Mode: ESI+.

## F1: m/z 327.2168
59.0496 -> 100 C3H7O+, 99.0441 -> 52 C5H7O2+, 107.0856 -> 46 C8H11+, 95.0856 -> 42 C7H11+, 125.0964 -> 40 C8H13O+, 93.0700 -> 32 C7H9+, 123.0807 -> 31 C8H11O+, 109.0650 -> 30 C7H9O+, 127.0756 -> 25 C7H11O2+, 230.1135 -> 24
-> Likely formula C18H30O5 ([M+H]+, ion C18H31O5+). Eluted at 195 s.

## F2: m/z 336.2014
283.1541 -> 100 C15H23O5+, 191.1070 -> 47 C12H15O2+, 301.1646 -> 45 C15H25O6+, 227.1278 -> 43 C12H19O4+, 181.1225 -> 37 C11H17O2+, 163.1117 -> 31 C11H15O+, 111.0442 -> 24 C6H7O2+, 209.1175 -> 20 C12H17O3+, 284.1573 -> 18, 182.0816 -> 15 C9H12NO3+
-> A weak lead: MG 12:2;O3, C15H26O7, [M+NH4]+. Eluted at 185 s.

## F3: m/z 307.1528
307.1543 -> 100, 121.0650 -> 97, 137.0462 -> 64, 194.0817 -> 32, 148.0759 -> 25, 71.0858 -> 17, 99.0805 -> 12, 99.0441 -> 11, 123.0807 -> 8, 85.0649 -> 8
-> Fragments with one fitting formula: 137.0462 C5H5N4O+, 123.0807 C8H11O+, 121.0650 C8H9O+, 99.0805 C6H11O+, 99.0441 C5H7O2+, 85.0649 C5H9O+, 71.0858 C5H11+. Eluted at 183 s.

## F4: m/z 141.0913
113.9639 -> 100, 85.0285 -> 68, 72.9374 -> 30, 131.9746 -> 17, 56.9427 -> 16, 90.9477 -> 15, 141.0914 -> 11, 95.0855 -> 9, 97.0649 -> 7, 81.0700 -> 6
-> Ion formula probably C8H13O2+. Some main peaks are unassigned, so the spectrum may be mixed. Eluted at 173 s.

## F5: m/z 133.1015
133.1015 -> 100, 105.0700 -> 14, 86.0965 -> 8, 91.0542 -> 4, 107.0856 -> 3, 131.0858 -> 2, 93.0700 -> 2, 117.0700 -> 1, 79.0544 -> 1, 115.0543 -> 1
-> Losses from the precursor: C2H4 to 105.0700, C3H6 to 91.0542. Fragments with one fitting formula: 131.0858 C10H11+, 117.0700 C9H9+, 107.0856 C8H11+, 105.0700 C8H9+, 93.0700 C7H9+, 91.0542 C7H7+, 79.0544 C6H7+. Eluted at 174 s.

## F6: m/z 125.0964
84.9598 -> 100, 55.0547 -> 78 C4H7+, 125.0964 -> 67 C8H13O+ precursor, 81.0700 -> 32 C6H9+, 97.1013 -> 30 C7H13+, 108.0445 -> 26, 79.0544 -> 20 C6H7+, 107.0856 -> 19 C8H11+, 69.0702 -> 19 C5H9+, 83.0493 -> 18 C5H7O+
-> Likely formula C8H12O ([M+H]+, ion C8H13O+). Eluted at 184 s.

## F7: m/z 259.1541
225.1486 -> 100, 139.1121 -> 44 C9H15O+, 207.1383 -> 43, 121.1014 -> 38 C9H13+, 95.0856 -> 37 C7H11+, 259.1543 -> 31 C13H23O5+ precursor, 243.1591 -> 24, 241.1434 -> 23 C13H21O4+, 203.1283 -> 21 C10H19O4+, 81.0701 -> 21 C6H9+
-> Ion formula C13H23O5+; adduct and structure open. Eluted at 194 s.

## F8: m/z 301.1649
140.0168 -> 100, 101.0598 -> 71 C5H9O2+, 95.0492 -> 56 C6H7O+, 242.0303 -> 53, 180.1021 -> 50, 267.1591 -> 32, 182.0273 -> 30, 99.0441 -> 30 C5H7O2+, 127.0756 -> 28 C7H11O2+, 85.0285 -> 22 C4H5O2+
-> Ion formula probably C15H25O6+. Eluted at 187 s.
Chance of each structure for C15H24O6 [M+H]+: C=CCOC1C(C2COC(C)(C)O2)OC2OC(C)(C)OC21, p=38%; CC=COC1C(C2COC(C)(C)O2)OC2OC(C)(C)OC21, p=9%; none of these, p=53%

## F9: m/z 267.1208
267.1204 -> 100 C12H20NaO5+ precursor, 69.0338 -> 34 C4H5O+, 249.1122 -> 24, 99.0441 -> 14 C5H7O2+, 123.0807 -> 12 C8H11O+, 125.0600 -> 12 C7H9O2+, 149.0963 -> 12 C10H13O+, 207.1383 -> 11, 119.0857 -> 11 C9H11+, 131.0858 -> 10 C10H11+
-> Ion formula probably C12H20NaO5+. Eluted at 188 s.

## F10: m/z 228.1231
149.0598 -> 100 C9H9O2+ (*CCOC(=O)c1ccccc1), 105.0336 -> 29 C7H5O+ benzoyl, 150.0630 -> 11, 106.0369 -> 2, 211.0966 -> 1
-> Likely 2-(2-Hydroxyethoxy)ethyl benzoate, O=C(OCCOCCO)c1ccccc1 (C11H14O4, [M+NH4]+). Class: Benzene and substituted derivatives. Eluted at 191 s.
Chance of each structure for C11H14O4 [M+NH4]+: 2-(2-Hydroxyethoxy)ethyl benzoate, O=C(OCCOCCO)c1ccccc1, p=82%; none of these, p=18%

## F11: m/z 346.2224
158.0271 -> 100, 99.0441 -> 21 C5H7O2+, 153.0912 -> 19 C9H13O2+, 293.1748 -> 18 C17H25O4+, 211.1332 -> 17 C12H19O3+, 183.1020 -> 16 C10H15O3+, 209.1174 -> 14, 123.0807 -> 13 C8H11O+, 311.1856 -> 13 C17H27O5+, 95.0493 -> 12 C6H7O+
-> Likely formula C17H28O6 ([M+NH4]+, ion C17H32NO6+). Eluted at 181 s.

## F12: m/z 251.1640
229.0922 -> 100, 133.1015 -> 63 C10H13+, 93.0700 -> 49 C7H9+, 125.0964 -> 44 C8H13O+, 99.0441 -> 43 C5H7O2+, 233.1539 -> 41 C15H21O2+, 251.1643 -> 41 C15H23O3+ precursor, 85.0649 -> 40 C5H9O+, 123.0807 -> 40 C8H11O+, 95.0855 -> 36 C7H11+
-> Ion formula C15H23O3+; adduct and structure open. Eluted at 182 s.

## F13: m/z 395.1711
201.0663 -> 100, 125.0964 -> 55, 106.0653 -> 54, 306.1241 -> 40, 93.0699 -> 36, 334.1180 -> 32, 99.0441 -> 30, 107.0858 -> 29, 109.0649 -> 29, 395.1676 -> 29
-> Fragments with one fitting formula: 125.0964 C8H13O+, 109.0649 C7H9O+, 107.0858 C8H11+, 106.0653 C7H8N+, 99.0441 C5H7O2+, 93.0699 C7H9+. Tentative formulas, best first: C21H23N4O4+ 0.45. Eluted at 190 s.

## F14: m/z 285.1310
251.1278 -> 100, 233.1172 -> 42, 99.0441 -> 32 C5H7O2+, 109.0649 -> 30 C7H9O+, 285.1309 -> 27 C12H22NaO6+ precursor, 123.0806 -> 26 C8H11O+, 141.0914 -> 24 C8H13O2+, 169.0860 -> 23 C9H13O3+, 101.0598 -> 22 C5H9O2+, 191.1069 -> 16 C12H15O2+
-> Ion formula probably C12H22NaO6+. This ion alone may not settle the call. Eluted at 172 s.

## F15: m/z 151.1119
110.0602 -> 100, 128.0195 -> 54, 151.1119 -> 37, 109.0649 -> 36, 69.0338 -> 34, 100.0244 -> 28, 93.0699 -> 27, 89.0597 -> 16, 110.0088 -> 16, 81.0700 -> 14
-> Ion formula C10H15O+; adduct and structure open. Some main peaks are unassigned, so the spectrum may be mixed. Eluted at 171 s.

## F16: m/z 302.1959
180.1022 -> 100, 188.0921 -> 90 C8H14NO4+, 142.0866 -> 80 C7H12NO2+, 132.0295 -> 72 C4H6NO4+, 256.1908 -> 39 C14H26NO3+, 124.0760 -> 27 C7H10NO+, 112.1123 -> 22 C7H14N+, 86.0238 -> 16 C3H4NO2+, 160.0969 -> 15 C7H14NO3+, 96.0808 -> 15 C6H10N+
-> Likely formula C15H27NO5 ([M+H]+, ion C15H28NO5+). Class: Carboxylic acids and derivatives. Eluted at 192 s.

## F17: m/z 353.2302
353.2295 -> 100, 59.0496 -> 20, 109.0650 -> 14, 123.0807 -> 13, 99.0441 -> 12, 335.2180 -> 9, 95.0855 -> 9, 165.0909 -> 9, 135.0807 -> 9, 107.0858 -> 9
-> Fragments with one fitting formula: 135.0807 C9H11O+, 123.0807 C8H11O+, 109.0650 C7H9O+, 107.0858 C8H11+, 99.0441 C5H7O2+, 95.0855 C7H11+, 59.0496 C3H7O+. Tentative formulas, best first: C18H34NaO5+ 0.45. Eluted at 185 s.

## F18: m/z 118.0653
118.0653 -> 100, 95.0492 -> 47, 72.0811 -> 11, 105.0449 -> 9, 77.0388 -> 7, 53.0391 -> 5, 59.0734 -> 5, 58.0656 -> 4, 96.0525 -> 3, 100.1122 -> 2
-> Ion formula C8H8N+; adduct and structure open. Eluted at 191 s.

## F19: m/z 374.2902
293.2111 -> 100 C18H29O3+, 99.0441 -> 94 C5H7O2+, 275.2006 -> 87 C18H27O2+, 127.0756 -> 74 C7H11O2+, 125.0963 -> 70 C8H13O+, 311.2217 -> 66 C18H31O4+, 193.1591 -> 62 C13H21O+, 135.1171 -> 60 C10H15+, 153.0912 -> 59 C9H13O2+, 107.0856 -> 56 C8H11+
-> Likely formula C20H36O5 ([M+NH4]+, ion C20H40NO5+). Eluted at 190 s.

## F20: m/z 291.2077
170.1176 -> 100 C9H16NO2+, 178.0865 -> 51 C10H12NO2+, 81.0700 -> 18 C6H9+, 109.0650 -> 17 C7H9O+, 137.0965 -> 12 C9H13O+, 257.1384 -> 12, 137.0462 -> 11, 123.0806 -> 11 C8H11O+, 99.0441 -> 10 C5H7O2+, 210.1491 -> 10 C12H20NO2+
-> Ion formula probably C17H27N2O2+. A better scan would help confirm this. Eluted at 184 s.

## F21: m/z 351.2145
351.2142 -> 100 C18H32NaO5+ precursor, 99.0440 -> 7 C5H7O2+, 333.2037 -> 7 C18H30NaO4+, 109.0650 -> 6 C7H9O+, 123.0805 -> 5 C8H11O+, 107.0856 -> 4 C8H11+, 135.0808 -> 4 C9H11O+, 125.0964 -> 4 C8H13O+, 93.0699 -> 4 C7H9+, 145.1016 -> 4 C11H13+
-> Likely formula C18H32O5 ([M+Na]+, ion C18H32NaO5+). This ion alone may not settle the call. Eluted at 191 s.

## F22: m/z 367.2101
367.2093 -> 100 C18H32NaO6+ precursor, 251.1255 -> 77 C12H20NaO4+, 99.0441 -> 21 C5H7O2+, 309.1678 -> 21 C15H26NaO5+, 349.1997 -> 15 C18H30NaO5+, 123.0808 -> 14 C8H11O+, 127.0756 -> 12 C7H11O2+, 109.0650 -> 11 C7H9O+, 252.1288 -> 10, 153.0911 -> 10 C9H13O2+
-> Likely formula C18H32O6 ([M+Na]+, ion C18H32NaO6+). This ion alone may not settle the call. Eluted at 192 s.

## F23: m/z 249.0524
191.1070 -> 100, 145.1015 -> 85, 131.0858 -> 81 C10H11+, 171.1170 -> 80, 173.0965 -> 68, 231.1381 -> 49, 93.0700 -> 34 C7H9+, 189.1278 -> 33, 99.0441 -> 30 C5H7O2+, 213.1277 -> 28
-> Ion formula probably C11H14KO4+. A better scan would help confirm this. Eluted at 194 s.

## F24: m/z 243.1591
198.1857 -> 100, 183.1020 -> 55 C10H15O3+, 167.1068 -> 47 C10H15O2+, 209.1539 -> 41, 81.0700 -> 36 C6H9+, 227.1278 -> 30 C12H19O4+, 95.0856 -> 23 C7H11+, 71.0494 -> 22 C4H7O+, 101.0598 -> 21 C5H9O2+, 191.1070 -> 21 C12H15O2+
-> Likely formula C13H22O4 ([M+H]+, ion C13H23O4+). Eluted at 181 s.

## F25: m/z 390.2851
149.0235 -> 100 C8H5O3+, 291.1955 -> 33 C18H27O3+, 167.1068 -> 24 C10H15O2+, 309.2064 -> 23 C18H29O4+, 123.0807 -> 21 C8H11O+, 125.0964 -> 21 C8H13O+, 85.0649 -> 20 C5H9O+, 153.0912 -> 19 C9H13O2+, 99.0441 -> 19 C5H7O2+, 209.1539 -> 18 C13H21O2+
-> Ion formula probably C20H40NO6+. A better scan would help confirm this. Eluted at 186 s.

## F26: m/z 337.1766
182.0816 -> 100 C9H12NO3+, 164.0706 -> 87 C9H10NO2+, 301.1648 -> 15, 125.0964 -> 14 C8H13O+, 163.1115 -> 14 C11H15O+, 124.0760 -> 14 C7H10NO+, 333.0913 -> 13, 99.0441 -> 12 C5H7O2+, 109.0650 -> 12 C7H9O+, 81.0700 -> 11 C6H9+
-> Likely formula C17H24N2O5 ([M+H]+, ion C17H25N2O5+). A better scan would help confirm this. Eluted at 177 s.

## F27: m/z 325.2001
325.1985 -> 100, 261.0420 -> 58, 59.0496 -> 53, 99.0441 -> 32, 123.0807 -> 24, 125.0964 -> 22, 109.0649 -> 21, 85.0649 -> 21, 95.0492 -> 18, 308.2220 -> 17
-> Fragments with one fitting formula: 125.0964 C8H13O+, 123.0807 C8H11O+, 109.0649 C7H9O+, 99.0441 C5H7O2+, 95.0492 C6H7O+, 85.0649 C5H9O+, 59.0496 C3H7O+. Eluted at 183 s.

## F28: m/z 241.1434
196.1338 -> 100, 123.1170 -> 40 C9H15+, 95.0856 -> 37 C7H11+, 121.1014 -> 37 C9H13+, 241.1435 -> 36 C13H21O4+ precursor, 139.1121 -> 25 C9H15O+, 83.0493 -> 22 C5H7O+, 168.1385 -> 21, 123.0807 -> 21 C8H11O+, 99.0441 -> 21 C5H7O2+
-> Ion formula probably C13H21O4+. Eluted at 193 s.
Chance of each structure for C13H20O4 [M+H]+: bis(prop-2-enyl) heptanedioate, C=CCOC(=O)CCCCCC(=O)OCC=C, p=4%; C#CCOC(=O)CCCCCCCCC(=O)O (in silico), p=3%; 9-acetyloxynona-2,7-dienyl acetate, CC(=O)OCC=CCCCC=CCOC(C)=O, p=3%; none of these, p=90%

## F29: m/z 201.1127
86.0601 -> 100, 137.0964 -> 91 C9H13O+, 119.0857 -> 84 C9H11+, 201.1126 -> 42 C10H17O4+ precursor, 95.0855 -> 31 C7H11+, 123.0806 -> 20 C8H11O+, 104.0706 -> 18, 101.0234 -> 16 C4H5O3+, 109.1013 -> 15 C8H13+, 91.0542 -> 13 C7H7+
-> Likely formula C10H16O4 ([M+H]+, ion C10H17O4+). Eluted at 175 s.

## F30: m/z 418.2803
211.1696 -> 100 C13H23O2+, 135.1171 -> 62 C10H15+, 193.1592 -> 58 C13H21O+, 109.1014 -> 41 C8H13+, 175.1484 -> 36 C13H19+, 119.0858 -> 31 C9H11+, 95.0856 -> 14 C7H11+, 212.1729 -> 13, 133.1014 -> 13 C10H13+, 330.1101 -> 11
-> Likely formula C21H36O7 ([M+NH4]+, ion C21H40NO7+). Eluted at 180 s.

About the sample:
Organism: Homo sapiens
Instrument: Q Exactive
Study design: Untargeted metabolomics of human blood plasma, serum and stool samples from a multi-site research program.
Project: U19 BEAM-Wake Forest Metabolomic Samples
